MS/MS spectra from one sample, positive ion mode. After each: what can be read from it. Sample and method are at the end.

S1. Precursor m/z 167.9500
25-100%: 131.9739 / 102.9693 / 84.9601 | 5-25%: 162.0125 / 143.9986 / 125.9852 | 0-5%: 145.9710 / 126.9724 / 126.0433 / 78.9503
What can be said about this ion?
Reads as inorganic or metal-containing ion. RT = 15.0 min

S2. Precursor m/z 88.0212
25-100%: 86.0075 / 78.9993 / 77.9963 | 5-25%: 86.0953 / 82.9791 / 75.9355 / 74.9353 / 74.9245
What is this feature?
Tentative composition C3H6NS+. This spectrum alone may not be enough to confirm it. RT = 15.0 min

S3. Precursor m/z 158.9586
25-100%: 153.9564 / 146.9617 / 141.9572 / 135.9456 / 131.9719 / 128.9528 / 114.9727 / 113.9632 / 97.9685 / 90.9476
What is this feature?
Reads as inorganic or metal-containing ion. This scan alone may not settle the call. RT = 15.0 min

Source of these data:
Acquired on: maXis
Run details: run type: blank
Project: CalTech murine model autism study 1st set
